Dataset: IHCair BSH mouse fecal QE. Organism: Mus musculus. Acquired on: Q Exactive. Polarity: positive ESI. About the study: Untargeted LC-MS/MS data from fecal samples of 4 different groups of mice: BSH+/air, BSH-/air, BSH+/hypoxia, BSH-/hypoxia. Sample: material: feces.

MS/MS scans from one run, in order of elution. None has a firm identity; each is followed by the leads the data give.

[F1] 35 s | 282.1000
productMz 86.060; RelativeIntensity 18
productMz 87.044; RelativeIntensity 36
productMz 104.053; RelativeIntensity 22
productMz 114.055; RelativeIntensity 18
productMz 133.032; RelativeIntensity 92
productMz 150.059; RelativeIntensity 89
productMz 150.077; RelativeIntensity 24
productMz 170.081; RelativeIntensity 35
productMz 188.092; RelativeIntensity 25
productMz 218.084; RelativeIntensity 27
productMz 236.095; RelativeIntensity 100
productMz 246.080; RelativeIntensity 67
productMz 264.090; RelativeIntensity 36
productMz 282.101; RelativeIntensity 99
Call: Tentative composition C10H20NO6S+.
Peak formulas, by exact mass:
  86.060 C4H8NO+
  87.044 C4H7O2+
  104.053 C4H10NS+
  114.055 C5H8NO2+
  133.032 C5H9O2S+
  150.059 C5H12NO2S+
  150.077 C5H12NO4+
  170.081 C8H12NO3+
  188.092 C8H14NO4+ loss of C2H6O2S
  218.084 C9H16NO3S+ loss of CH2O2 + H2O
  236.095 C9H18NO4S+ loss of CH2O2
  246.080 C10H16NO4S+ loss of 2 H2O
  264.090 C10H18NO5S+ loss of H2O
  282.101 C10H20NO6S+ (precursor)

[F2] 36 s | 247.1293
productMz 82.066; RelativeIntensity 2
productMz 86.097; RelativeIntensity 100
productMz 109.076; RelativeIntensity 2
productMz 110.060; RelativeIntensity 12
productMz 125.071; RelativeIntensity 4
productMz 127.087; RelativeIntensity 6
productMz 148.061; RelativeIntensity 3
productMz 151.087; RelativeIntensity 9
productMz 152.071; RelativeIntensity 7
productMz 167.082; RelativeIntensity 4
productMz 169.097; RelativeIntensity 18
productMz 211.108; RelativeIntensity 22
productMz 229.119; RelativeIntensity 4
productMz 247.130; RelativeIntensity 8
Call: C10H19N2O5+; most likely C10H18N2O5 as [M+H]+. No structure assigned. A better scan would help confirm this.
Peak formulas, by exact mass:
  86.097 C5H12N+
  110.060 C6H8NO+
  127.087 C6H11N2O+
  151.087 C8H11N2O+ loss of C2H8O4
  152.071 C8H10NO2+ loss of C2H9NO3
  169.097 C8H13N2O2+ loss of C2H6O3
  211.108 C10H15N2O3+ loss of 2 H2O
  247.130 C10H19N2O5+ (precursor)
Ranked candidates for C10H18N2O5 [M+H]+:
  2,4-diacetamido-2,4,6-trideoxy-altrose, CC(=O)NC1C(C)OC(O)C(NC(C)=O)C1O, p=0.40
  CC(=O)NC1C(O)OC(C)C(O)C1NC(C)=O, p=0.14
  CC(=O)NC(C(O)O)C1OC(C)C1NC(C)=O, p=0.07
  CC(=O)NC1(NC(C)=O)C(O)CC(O)OC1C, p=0.03
  something else, p=0.36

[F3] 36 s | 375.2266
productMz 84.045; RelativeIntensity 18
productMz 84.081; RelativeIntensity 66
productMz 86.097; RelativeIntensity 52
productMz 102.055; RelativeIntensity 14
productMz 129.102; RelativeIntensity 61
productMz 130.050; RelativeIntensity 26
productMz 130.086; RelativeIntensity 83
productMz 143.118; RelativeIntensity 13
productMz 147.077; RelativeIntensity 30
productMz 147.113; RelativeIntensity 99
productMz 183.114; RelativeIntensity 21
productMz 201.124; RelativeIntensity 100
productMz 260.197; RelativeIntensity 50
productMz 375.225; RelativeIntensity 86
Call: Candidate ion formulas, none certain: C21H31N2O4+ (91% of fragment height). Fragments with one fitting formula: 147.113 C6H15N2O2+, 143.118 C7H15N2O+, 130.086 C6H12NO2+, 130.050 C5H8NO3+, 129.102 C6H13N2O+, 102.055 C4H8NO2+, 86.097 C5H12N+, 84.081 C5H10N+, 84.045 C4H6NO+.

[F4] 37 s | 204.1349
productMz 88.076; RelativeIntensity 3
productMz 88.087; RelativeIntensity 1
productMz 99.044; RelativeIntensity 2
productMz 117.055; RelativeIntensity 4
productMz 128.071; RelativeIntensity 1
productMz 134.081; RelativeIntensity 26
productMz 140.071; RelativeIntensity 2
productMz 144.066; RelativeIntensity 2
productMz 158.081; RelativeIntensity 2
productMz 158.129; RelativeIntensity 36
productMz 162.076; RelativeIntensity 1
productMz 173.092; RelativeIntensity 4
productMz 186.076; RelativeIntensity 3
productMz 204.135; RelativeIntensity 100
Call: C8H18N3O3+; most likely C8H17N3O3 as [M+H]+. No structure assigned.
Peak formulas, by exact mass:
  88.076 C4H10NO+
  99.044 C5H7O2+
  117.055 C5H9O3+ loss of C3H9N3
  134.081 C5H12NO3+ loss of C3H6N2
  140.071 C7H10NO2+ loss of CH8N2O
  144.066 C6H10NO3+ loss of C2H8N2
  158.081 C7H12NO3+ loss of CH6N2
  158.129 C7H16N3O+ loss of CH2O2
  173.092 C7H13N2O3+ loss of CH5N
  204.135 C8H18N3O3+ (precursor)
Ranked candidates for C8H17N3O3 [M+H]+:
  CN=C(NC)NCCCC(O)C(=O)O (in silico), p=0.20
  something else, p=0.80

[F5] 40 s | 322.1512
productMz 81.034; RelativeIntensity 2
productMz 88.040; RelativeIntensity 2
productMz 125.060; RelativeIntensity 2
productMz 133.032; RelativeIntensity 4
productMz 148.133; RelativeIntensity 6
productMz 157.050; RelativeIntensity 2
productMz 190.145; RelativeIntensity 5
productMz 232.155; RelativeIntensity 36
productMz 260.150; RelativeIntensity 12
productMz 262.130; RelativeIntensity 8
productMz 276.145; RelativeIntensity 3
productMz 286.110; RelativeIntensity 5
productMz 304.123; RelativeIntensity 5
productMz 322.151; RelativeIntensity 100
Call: Tentative composition C13H24NO8+.
Peak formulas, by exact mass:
  81.034 C5H5O+
  88.040 C3H6NO2+
  125.060 C7H9O2+
  148.133 C7H18NO2+
  157.050 C7H9O4+
  190.145 C9H20NO3+
  232.155 C11H22NO4+ loss of C2H2O4
  260.150 C12H22NO5+ loss of CH2O3
  262.130 C11H20NO6+ loss of C2H4O2
  276.145 C12H22NO6+ loss of CH2O2
  322.151 C13H24NO8+ (precursor)
Ranked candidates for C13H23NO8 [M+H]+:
  CN(C)CCCOCCOC(=O)CC(O)(CC(=O)O)C(=O)O (in silico), p=0.14
  something else, p=0.86

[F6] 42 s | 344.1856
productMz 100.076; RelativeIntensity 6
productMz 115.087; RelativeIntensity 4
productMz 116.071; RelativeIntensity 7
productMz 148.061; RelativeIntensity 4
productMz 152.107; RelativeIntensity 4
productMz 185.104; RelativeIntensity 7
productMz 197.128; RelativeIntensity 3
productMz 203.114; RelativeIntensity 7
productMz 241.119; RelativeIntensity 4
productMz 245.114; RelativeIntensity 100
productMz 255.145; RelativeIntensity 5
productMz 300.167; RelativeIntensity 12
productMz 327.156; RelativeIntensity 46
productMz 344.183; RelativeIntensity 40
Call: Fragments with one fitting formula: 116.071 C5H10NO2+, 100.076 C5H10NO+.

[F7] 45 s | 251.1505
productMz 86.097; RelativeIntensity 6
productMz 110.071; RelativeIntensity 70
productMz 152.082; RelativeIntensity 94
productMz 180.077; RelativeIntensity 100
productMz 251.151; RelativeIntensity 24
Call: C12H19N4O2+; most likely C12H18N4O2 as [M+H]+. No structure assigned.
Peak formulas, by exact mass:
  86.097 C5H12N+
  110.071 C5H8N3+
  152.082 C7H10N3O+ loss of C5H9NO
  180.077 C8H10N3O2+ loss of C4H9N
  251.151 C12H19N4O2+ (precursor)
Ranked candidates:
  CC(=O)NC(Cc1cnc[nH]1)C(=O)N1CCCC1 as [M+H]+ (in silico), p=0.14
  CC(C)C(N)CC(=O)NC(Cc1cnc[nH]1)C(=O)O as [M+H-H2O]+, p=0.04
  2-(3-aminohexanoylamino)-3-(1H-imidazol-5-yl)propanoic acid, CCCC(N)CC(=O)NC(Cc1cnc[nH]1)C(=O)O as [M+H-H2O]+, p=0.04
  something else, p=0.78

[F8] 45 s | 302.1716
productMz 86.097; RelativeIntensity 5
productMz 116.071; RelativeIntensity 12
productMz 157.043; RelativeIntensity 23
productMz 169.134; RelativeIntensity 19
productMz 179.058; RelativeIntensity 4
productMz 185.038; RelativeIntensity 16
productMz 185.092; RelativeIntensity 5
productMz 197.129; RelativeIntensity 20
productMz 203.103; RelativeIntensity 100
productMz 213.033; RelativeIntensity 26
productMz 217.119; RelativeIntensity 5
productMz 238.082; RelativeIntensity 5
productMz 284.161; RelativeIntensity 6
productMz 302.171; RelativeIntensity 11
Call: C13H24N3O5+; most likely C13H23N3O5 as [M+H]+. No structure assigned.
Peak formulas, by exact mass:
  86.097 C5H12N+
  116.071 C5H10NO2+
  169.134 C9H17N2O+
  185.092 C8H13N2O3+
  197.129 C10H17N2O2+
  203.103 C8H15N2O4+ loss of C5H9NO
  217.119 C9H17N2O4+ loss of C4H7NO
  284.161 C13H22N3O4+ loss of H2O
  302.171 C13H24N3O5+ (precursor)
Ranked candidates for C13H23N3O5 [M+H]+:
  Val-Pro-Ser, CC(C)C(N)C(=O)N1CCCC1C(=O)NC(CO)C(=O)O, p=0.34
  Val-Ser-Pro, CC(C)C(N)C(=O)NC(CO)C(=O)N1CCCC1C(=O)O, p=0.21
  something else, p=0.45

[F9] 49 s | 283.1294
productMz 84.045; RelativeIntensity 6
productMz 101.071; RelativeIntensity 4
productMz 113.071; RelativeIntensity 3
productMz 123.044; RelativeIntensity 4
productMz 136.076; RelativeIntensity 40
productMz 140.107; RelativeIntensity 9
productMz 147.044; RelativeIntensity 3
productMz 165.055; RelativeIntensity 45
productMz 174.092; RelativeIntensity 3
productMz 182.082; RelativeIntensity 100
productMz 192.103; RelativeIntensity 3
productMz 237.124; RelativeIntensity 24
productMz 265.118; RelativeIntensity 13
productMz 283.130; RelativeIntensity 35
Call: Tentatively Thr-Tyr, CC(O)C(N)C(=O)NC(Cc1ccc(O)cc1)C(=O)O or a related isomer (C13H18N2O5, [M+H]+). Likely class: Carboxylic acids and derivatives.
Peak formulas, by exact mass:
  84.045 C4H6NO+
  101.071 C4H9N2O+
  123.044 C7H7O2+
  136.076 C8H10NO+
  140.107 C8H14NO+
  165.055 C9H9O3+
  182.082 C9H12NO3+
  237.124 C12H17N2O3+ loss of CH2O2
  265.118 C13H17N2O4+ loss of H2O
  283.130 C13H19N2O5+ (precursor)
Ranked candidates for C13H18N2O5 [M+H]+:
  Thr-Tyr, CC(O)C(N)C(=O)NC(Cc1ccc(O)cc1)C(=O)O, p=0.67
  something else, p=0.33

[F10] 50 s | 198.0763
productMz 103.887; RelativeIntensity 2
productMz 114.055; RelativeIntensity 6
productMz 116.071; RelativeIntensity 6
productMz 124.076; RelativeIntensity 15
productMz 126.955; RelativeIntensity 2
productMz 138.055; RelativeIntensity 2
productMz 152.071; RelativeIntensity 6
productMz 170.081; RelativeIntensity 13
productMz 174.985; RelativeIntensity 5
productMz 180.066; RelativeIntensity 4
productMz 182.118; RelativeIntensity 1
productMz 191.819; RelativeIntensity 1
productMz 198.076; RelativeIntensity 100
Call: Likely Succinyl-L-proline, O=C(O)CCC(=O)N1CCCC1C(=O)O (C9H13NO5, [M+H-H2O]+).
Peak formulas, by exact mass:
  114.055 C5H8NO2+ from *N1CCCC1C(=O)O
  116.071 C5H10NO2+ from *N1CCCC1C(=O)O
  124.076 C7H10NO+ loss of C2H2O3
  138.055 C7H8NO2+ loss of C2H4O2
  152.071 C8H10NO2+ loss of CH2O2
  170.081 C8H12NO3+ loss of CO
  180.066 C9H10NO3+ loss of H2O
  198.076 C9H12NO4+ (precursor)
Ranked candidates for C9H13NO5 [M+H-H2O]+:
  Succinyl-L-proline, O=C(O)CCC(=O)N1CCCC1C(=O)O, p=0.80
  something else, p=0.20

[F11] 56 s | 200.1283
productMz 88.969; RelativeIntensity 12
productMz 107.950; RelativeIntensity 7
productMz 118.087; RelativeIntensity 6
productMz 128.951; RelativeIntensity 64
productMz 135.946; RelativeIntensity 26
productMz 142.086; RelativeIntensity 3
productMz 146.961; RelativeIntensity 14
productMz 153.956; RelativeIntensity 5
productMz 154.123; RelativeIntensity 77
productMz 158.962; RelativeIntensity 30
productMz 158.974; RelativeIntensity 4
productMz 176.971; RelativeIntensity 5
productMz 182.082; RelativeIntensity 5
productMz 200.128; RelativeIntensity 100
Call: The ion is C10H18NO3+.

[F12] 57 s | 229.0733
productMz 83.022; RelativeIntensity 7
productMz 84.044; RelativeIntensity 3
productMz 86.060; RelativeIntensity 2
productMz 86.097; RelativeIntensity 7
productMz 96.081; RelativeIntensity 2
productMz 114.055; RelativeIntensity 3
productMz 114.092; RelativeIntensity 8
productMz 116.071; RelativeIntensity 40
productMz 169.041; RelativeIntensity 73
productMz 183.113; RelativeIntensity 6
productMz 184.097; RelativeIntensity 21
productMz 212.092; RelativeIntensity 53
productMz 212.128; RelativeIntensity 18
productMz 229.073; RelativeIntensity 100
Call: Fragments with one fitting formula: 116.071 C5H10NO2+, 114.092 C6H12NO+, 86.097 C5H12N+.

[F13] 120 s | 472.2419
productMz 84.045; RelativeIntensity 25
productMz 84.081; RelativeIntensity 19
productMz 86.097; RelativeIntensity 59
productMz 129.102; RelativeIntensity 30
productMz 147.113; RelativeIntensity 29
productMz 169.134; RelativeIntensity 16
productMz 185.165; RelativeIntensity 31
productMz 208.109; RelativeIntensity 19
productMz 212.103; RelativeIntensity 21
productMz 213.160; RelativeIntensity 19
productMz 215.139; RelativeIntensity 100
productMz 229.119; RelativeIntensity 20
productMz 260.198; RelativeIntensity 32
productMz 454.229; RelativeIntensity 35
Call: Candidate ion formulas, none certain: C20H34N5O8+ (100% of fragment height). Fragments with one fitting formula: 169.134 C9H17N2O+, 147.113 C6H15N2O2+, 129.102 C6H13N2O+, 86.097 C5H12N+, 84.081 C5H10N+, 84.045 C4H6NO+.

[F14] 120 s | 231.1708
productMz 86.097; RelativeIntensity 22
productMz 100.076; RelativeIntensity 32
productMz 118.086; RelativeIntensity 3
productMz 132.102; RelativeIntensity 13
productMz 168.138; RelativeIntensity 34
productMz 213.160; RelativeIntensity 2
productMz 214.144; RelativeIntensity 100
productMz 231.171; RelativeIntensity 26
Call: Tentatively 2-(5-aminopentanoylamino)-4-methylpentanoic acid, CC(C)CC(NC(=O)CCCCN)C(=O)O or a related isomer (C11H22N2O3, [M+H]+). Likely class: Carboxylic acids and derivatives.
Peak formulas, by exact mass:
  86.097 C5H12N+
  100.076 C5H10NO+
  132.102 C6H14NO2+ loss of C5H9NO
  168.138 C10H18NO+ loss of CH5NO2
  214.144 C11H20NO3+ loss of NH3
  231.171 C11H23N2O3+ (precursor)
Ranked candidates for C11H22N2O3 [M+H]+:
  2-(5-aminopentanoylamino)-4-methylpentanoic acid, CC(C)CC(NC(=O)CCCCN)C(=O)O, p=0.64
  something else, p=0.36

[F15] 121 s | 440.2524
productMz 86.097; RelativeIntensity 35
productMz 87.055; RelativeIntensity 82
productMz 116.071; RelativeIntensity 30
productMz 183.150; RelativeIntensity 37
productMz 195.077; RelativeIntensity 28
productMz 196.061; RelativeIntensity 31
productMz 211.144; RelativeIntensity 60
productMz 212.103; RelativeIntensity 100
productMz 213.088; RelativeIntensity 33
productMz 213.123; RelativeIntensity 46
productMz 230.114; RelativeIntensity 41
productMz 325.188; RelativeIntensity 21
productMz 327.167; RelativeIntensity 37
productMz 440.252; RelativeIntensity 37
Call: Tentative composition C20H34N5O6+. A better scan would help confirm this.
Peak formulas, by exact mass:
  86.097 C5H12N+
  87.055 C3H7N2O+
  116.071 C5H10NO2+
  183.150 C10H19N2O+
  195.077 C9H11N2O3+
  196.061 C9H10NO4+
  211.144 C11H19N2O2+
  212.103 C9H14N3O3+
  213.088 C9H13N2O4+
  213.123 C10H17N2O3+
  230.114 C9H16N3O4+
  325.188 C15H25N4O4+
  327.167 C14H23N4O5+
  440.252 C20H34N5O6+ (precursor)

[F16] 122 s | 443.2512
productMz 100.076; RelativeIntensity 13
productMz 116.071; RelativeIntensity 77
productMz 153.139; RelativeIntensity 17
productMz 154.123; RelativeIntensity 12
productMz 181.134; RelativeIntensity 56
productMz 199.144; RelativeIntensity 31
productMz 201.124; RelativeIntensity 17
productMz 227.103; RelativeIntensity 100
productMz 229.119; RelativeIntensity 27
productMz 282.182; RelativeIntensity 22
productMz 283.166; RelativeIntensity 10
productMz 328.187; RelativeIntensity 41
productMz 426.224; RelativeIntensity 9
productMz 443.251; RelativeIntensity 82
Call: C20H35N4O7+; most likely C20H34N4O7 as [M+H]+. No structure assigned. Likely class: Carboxylic acids and derivatives.
Peak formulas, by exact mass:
  100.076 C5H10NO+
  116.071 C5H10NO2+
  153.139 C9H17N2+
  154.123 C9H16NO+
  181.134 C10H17N2O+
  199.144 C10H19N2O2+
  201.124 C9H17N2O3+
  227.103 C10H15N2O4+
  229.119 C10H17N2O4+
  282.182 C14H24N3O3+
  283.166 C14H23N2O4+
  328.187 C15H26N3O5+
  426.224 C20H32N3O7+ loss of NH3
  443.251 C20H35N4O7+ (precursor)

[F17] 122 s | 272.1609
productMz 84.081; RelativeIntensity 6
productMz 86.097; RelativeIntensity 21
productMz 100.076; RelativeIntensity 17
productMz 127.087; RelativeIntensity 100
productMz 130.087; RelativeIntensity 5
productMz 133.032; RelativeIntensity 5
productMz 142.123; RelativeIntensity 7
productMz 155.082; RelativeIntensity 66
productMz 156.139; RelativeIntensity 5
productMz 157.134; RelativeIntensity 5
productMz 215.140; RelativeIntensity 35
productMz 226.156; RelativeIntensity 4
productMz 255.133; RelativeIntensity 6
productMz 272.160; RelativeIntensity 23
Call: Tentatively Gly-Pro-Val, CC(C)C(NC(=O)C1CCCN1C(=O)CN)C(=O)O or a related isomer (C12H21N3O4, [M+H]+). Likely class: Polypeptides.
Peak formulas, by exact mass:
  84.081 C5H10N+
  86.097 C5H12N+
  100.076 C5H10NO+
  127.087 C6H11N2O+
  130.087 C6H12NO2+
  142.123 C8H16NO+
  155.082 C7H11N2O2+
  156.139 C9H18NO+
  157.134 C8H17N2O+
  215.140 C10H19N2O3+ loss of C2H3NO
  226.156 C11H20N3O2+ loss of CH2O2
  255.133 C12H19N2O4+ loss of NH3
  272.160 C12H22N3O4+ (precursor)
Ranked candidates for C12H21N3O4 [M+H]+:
  Gly-Pro-Val, CC(C)C(NC(=O)C1CCCN1C(=O)CN)C(=O)O, p=0.41
  something else, p=0.59

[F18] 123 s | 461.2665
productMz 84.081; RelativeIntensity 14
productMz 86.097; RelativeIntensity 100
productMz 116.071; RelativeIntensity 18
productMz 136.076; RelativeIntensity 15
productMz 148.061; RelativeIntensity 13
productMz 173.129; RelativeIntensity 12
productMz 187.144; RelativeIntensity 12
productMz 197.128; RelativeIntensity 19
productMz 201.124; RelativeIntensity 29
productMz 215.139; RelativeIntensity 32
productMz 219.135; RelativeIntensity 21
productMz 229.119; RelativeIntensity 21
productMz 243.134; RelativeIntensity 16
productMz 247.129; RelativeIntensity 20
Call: Candidate ion formulas, none certain: C25H37N2O6+ (100% of fragment height). Fragments with one fitting formula: 173.129 C8H17N2O2+, 116.071 C5H10NO2+, 86.097 C5H12N+, 84.081 C5H10N+.

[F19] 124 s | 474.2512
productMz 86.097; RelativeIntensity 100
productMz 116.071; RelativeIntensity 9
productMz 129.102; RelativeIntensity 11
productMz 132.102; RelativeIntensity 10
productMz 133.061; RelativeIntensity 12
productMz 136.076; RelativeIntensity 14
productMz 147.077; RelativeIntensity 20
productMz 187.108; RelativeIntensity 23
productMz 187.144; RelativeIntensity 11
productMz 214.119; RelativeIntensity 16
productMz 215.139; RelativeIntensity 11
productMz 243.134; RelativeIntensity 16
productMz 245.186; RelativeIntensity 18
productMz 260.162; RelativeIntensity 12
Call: Fragments with one fitting formula: 147.077 C5H11N2O3+, 136.076 C8H10NO+, 132.102 C6H14NO2+, 129.102 C6H13N2O+, 116.071 C5H10NO2+, 86.097 C5H12N+.

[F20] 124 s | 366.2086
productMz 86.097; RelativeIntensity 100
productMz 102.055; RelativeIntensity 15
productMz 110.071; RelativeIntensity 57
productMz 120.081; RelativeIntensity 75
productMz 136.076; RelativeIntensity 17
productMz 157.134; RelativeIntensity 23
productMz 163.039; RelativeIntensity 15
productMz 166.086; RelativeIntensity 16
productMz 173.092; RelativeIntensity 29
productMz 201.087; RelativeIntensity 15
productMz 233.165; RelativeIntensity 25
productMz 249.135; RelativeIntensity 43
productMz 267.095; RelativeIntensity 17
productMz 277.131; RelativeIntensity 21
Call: Tentative composition C14H33NNaO8+. This ion alone may not settle the call.
Peak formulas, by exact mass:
  86.097 C5H12N+
  102.055 C4H8NO2+
  120.081 C8H10N+
  136.076 C8H10NO+
  166.086 C9H12NO2+

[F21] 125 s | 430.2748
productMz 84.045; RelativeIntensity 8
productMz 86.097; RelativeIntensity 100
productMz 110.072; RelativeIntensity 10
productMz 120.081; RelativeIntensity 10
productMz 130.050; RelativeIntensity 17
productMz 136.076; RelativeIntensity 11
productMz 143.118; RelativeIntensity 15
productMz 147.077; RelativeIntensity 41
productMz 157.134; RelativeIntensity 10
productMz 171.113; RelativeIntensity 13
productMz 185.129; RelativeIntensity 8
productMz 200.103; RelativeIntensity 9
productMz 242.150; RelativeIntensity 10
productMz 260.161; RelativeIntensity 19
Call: Fragments with one fitting formula: 171.113 C8H15N2O2+, 157.134 C8H17N2O+, 147.077 C5H11N2O3+, 143.118 C7H15N2O+, 136.076 C8H10NO+, 130.050 C5H8NO3+, 120.081 C8H10N+, 110.072 C5H8N3+, 86.097 C5H12N+, 84.045 C4H6NO+.

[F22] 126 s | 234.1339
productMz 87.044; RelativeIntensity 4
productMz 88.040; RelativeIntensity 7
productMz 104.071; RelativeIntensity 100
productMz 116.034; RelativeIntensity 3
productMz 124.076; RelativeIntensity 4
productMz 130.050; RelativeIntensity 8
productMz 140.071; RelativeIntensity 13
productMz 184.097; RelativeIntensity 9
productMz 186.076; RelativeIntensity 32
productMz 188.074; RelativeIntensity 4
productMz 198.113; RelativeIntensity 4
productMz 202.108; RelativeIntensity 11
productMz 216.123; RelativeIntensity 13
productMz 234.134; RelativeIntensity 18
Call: Tentatively Methyl pantothenate, COC(=O)CCNC(=O)C(O)C(C)(C)CO (C10H19NO5, [M+H]+). Likely class: Carboxylic acids and derivatives.
Peak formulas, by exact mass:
  88.040 C3H6NO2+
  104.071 C4H10NO2+
  124.076 C7H10NO+
  130.050 C5H8NO3+
  140.071 C7H10NO2+ loss of C3H10O3
  184.097 C9H14NO3+ loss of CH6O2
  186.076 C8H12NO4+ loss of C2H8O
  202.108 C9H16NO4+ loss of CH4O
  216.123 C10H18NO4+ loss of H2O
  234.134 C10H20NO5+ (precursor)
Ranked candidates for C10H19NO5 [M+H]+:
  Methyl pantothenate, COC(=O)CCNC(=O)C(O)C(C)(C)CO, p=0.61
  something else, p=0.39

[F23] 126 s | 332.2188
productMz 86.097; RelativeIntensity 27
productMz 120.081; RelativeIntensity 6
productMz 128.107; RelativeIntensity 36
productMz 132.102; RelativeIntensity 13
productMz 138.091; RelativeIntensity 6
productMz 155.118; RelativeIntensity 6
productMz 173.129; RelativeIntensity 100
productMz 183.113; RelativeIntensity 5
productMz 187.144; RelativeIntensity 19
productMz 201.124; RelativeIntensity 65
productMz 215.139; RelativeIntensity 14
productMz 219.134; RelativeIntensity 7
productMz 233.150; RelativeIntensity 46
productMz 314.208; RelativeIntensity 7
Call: C15H30N3O5+; most likely C15H29N3O5 as [M+H]+. No structure assigned. Likely class: Polypeptides.
Peak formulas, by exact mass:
  86.097 C5H12N+
  120.081 C8H10N+
  128.107 C7H14NO+
  132.102 C6H14NO2+
  138.091 C8H12NO+
  155.118 C8H15N2O+
  173.129 C8H17N2O2+
  183.113 C9H15N2O2+
  187.144 C9H19N2O2+
  201.124 C9H17N2O3+
  215.139 C10H19N2O3+
  219.134 C9H19N2O4+
  233.150 C10H21N2O4+ loss of C5H9NO
  314.208 C15H28N3O4+ loss of H2O
Ranked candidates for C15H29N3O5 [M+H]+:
  Val-Thr-Ile, CCC(C)C(NC(=O)C(NC(=O)C(N)C(C)C)C(C)O)C(=O)O, p=0.08
  Val-Thr-Leu, CC(C)CC(NC(=O)C(NC(=O)C(N)C(C)C)C(C)O)C(=O)O, p=0.06
  something else, p=0.86

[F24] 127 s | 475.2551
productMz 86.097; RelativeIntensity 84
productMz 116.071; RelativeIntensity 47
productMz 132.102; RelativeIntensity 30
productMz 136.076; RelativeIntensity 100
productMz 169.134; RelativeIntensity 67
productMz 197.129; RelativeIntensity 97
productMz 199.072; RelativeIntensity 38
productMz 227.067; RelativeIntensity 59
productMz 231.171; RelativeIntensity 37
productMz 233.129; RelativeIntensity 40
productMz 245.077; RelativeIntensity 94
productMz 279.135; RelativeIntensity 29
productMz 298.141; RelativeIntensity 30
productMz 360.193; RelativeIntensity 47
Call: C24H35N4O6+; most likely C24H34N4O6 as [M+H]+. No structure assigned. Likely class: Polypeptides. A better scan would help confirm this.
Peak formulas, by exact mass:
  86.097 C5H12N+
  116.071 C5H10NO2+
  132.102 C6H14NO2+
  136.076 C8H10NO+
  169.134 C9H17N2O+
  197.129 C10H17N2O2+
  199.072 C8H11N2O4+
  227.067 C9H11N2O5+
  231.171 C11H23N2O3+
  233.129 C13H17N2O2+
  245.077 C9H13N2O6+
  279.135 C14H19N2O4+
  298.141 C13H20N3O5+
  360.193 C19H26N3O4+
Ranked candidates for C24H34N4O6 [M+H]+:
  CC(C)C(N)C(=O)N1CCCC1C(=O)NC(Cc1ccc(O)cc1)C(=O)N1CCCC1C(=O)O (in silico), p=0.18
  something else, p=0.82

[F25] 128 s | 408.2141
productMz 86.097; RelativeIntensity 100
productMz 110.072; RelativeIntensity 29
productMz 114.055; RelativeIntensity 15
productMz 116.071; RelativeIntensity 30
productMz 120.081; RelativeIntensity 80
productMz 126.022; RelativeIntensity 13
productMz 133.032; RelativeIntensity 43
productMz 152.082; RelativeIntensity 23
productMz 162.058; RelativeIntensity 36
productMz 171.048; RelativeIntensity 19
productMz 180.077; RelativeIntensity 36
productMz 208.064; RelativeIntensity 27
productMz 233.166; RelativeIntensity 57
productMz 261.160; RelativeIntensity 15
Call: C20H30N3O6+; most likely C20H29N3O6 as [M+H]+. No structure assigned.
Peak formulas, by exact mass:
  86.097 C5H12N+
  110.072 C5H8N3+
  114.055 C5H8NO2+
  116.071 C5H10NO2+
  120.081 C8H10N+
  152.082 C7H10N3O+
  180.077 C8H10N3O2+
  208.064 C13H8N2O+•
  233.166 C14H21N2O+
  261.160 C15H21N2O2+
Ranked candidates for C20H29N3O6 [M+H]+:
  Leu-Phe-Glu, CC(C)CC(N)C(=O)NC(Cc1ccccc1)C(=O)NC(CCC(=O)O)C(=O)O, p=0.23
  Phe-Leu-Glu, CC(C)CC(NC(=O)C(N)Cc1ccccc1)C(=O)NC(CCC(=O)O)C(=O)O, p=0.11
  Leu-Glu-Phe, CC(C)CC(N)C(=O)NC(CCC(=O)O)C(=O)NC(Cc1ccccc1)C(=O)O, p=0.06
  Phe-Ile-Glu, CCC(C)C(NC(=O)C(N)Cc1ccccc1)C(=O)NC(CCC(=O)O)C(=O)O, p=0.05
  something else, p=0.55

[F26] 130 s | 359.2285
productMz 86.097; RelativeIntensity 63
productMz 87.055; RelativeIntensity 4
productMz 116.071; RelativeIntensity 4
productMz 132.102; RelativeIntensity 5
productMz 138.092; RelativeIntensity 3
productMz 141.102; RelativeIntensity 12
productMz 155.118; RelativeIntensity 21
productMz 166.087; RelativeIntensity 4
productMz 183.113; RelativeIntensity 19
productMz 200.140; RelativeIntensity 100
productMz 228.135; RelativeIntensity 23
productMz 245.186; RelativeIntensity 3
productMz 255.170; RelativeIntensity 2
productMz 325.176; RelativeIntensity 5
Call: Tentatively Asn-Leu-Ile, CCC(C)C(NC(=O)C(CC(C)C)NC(=O)C(N)CC(N)=O)C(=O)O or a related isomer (C16H30N4O5, [M+H]+). Likely class: Polypeptides.
Peak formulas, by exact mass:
  86.097 C5H12N+
  132.102 C6H14NO2+
  141.102 C7H13N2O+
  155.118 C8H15N2O+
  183.113 C9H15N2O2+
  200.140 C9H18N3O2+
  228.135 C10H18N3O3+

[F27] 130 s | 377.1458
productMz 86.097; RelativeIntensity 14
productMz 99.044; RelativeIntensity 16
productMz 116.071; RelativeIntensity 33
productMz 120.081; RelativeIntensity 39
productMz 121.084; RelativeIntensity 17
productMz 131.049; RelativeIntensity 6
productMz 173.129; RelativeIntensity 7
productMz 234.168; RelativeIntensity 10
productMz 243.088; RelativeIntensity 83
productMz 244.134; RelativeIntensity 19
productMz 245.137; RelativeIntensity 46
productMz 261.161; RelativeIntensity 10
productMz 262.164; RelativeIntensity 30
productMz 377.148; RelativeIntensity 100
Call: Tentatively Riboflavin, Cc1cc2nc3c(=O)[nH]c(=O)nc-3n(CC(O)C(O)C(O)CO)c2cc1C (C17H20N4O6, [M+H]+). Likely class: Pteridines and derivatives.
Peak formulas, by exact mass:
  86.097 C5H12N+
  99.044 C5H7O2+
  116.071 C5H10NO2+
  120.081 C8H10N+
  131.049 C9H7O+
  243.088 C12H11N4O2+
  244.134 C15H18NO2+
  261.161 C15H21N2O2+
  377.148 C17H21N4O6+ (precursor)
Ranked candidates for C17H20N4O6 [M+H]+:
  Riboflavin, Cc1cc2nc3c(=O)[nH]c(=O)nc-3n(CC(O)C(O)C(O)CO)c2cc1C, p=0.58
  Cc1ccc2c(nc3c(=O)[nH]c(=O)nc-3n2CC(O)C(O)C(O)CO)c1C, p=0.08
  something else, p=0.34

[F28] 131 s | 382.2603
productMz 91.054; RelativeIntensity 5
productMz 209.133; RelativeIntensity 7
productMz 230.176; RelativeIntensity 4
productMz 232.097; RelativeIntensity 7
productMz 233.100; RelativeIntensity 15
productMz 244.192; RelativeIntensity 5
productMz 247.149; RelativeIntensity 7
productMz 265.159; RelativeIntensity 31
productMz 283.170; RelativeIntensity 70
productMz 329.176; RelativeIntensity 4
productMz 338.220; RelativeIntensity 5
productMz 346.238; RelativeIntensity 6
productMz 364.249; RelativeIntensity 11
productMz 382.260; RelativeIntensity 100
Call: Candidate ion formulas, none certain: C21H36NO5+ (62% of fragment height). Top candidate: [M+H]+ of C21H35NO5. Under C21H36NO5+: fragment formulas: 364.249 C21H34NO4+, 346.238 C21H32NO3+, 283.170 C19H23O2+, 265.159 C19H21O+, 244.192 C13H26NO3+, 230.176 C12H24NO3+, 209.133 C16H17+, 91.054 C7H7+. Precursor loses H2O to 364.249.

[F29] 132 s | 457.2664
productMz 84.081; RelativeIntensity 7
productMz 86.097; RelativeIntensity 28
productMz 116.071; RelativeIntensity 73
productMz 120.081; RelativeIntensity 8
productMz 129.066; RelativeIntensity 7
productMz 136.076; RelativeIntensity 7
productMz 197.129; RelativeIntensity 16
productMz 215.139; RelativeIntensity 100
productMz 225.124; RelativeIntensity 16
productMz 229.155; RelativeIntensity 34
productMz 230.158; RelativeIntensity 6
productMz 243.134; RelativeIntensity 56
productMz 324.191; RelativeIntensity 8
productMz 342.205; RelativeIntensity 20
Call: C21H37N4O7+; most likely C21H36N4O7 as [M+H]+. No structure assigned. Likely class: Carboxylic acids and derivatives.
Peak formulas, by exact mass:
  84.081 C5H10N+
  86.097 C5H12N+
  116.071 C5H10NO2+
  120.081 C8H10N+
  129.066 C5H9N2O2+
  136.076 C8H10NO+
  197.129 C10H17N2O2+
  215.139 C10H19N2O3+
  225.124 C11H17N2O3+
  229.155 C11H21N2O3+
  243.134 C11H19N2O4+
  324.191 C16H26N3O4+
Ranked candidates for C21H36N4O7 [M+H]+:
  CCC(C)C(NC(=O)C(N)CCC(=O)O)C(=O)NC(C(=O)N1CCCC1C(=O)O)C(C)C (in silico), p=0.08
  CC(C)CC(NC(=O)C(N)CCC(=O)O)C(=O)NC(C(=O)N1CCCC1C(=O)O)C(C)C (in silico), p=0.06
  something else, p=0.86
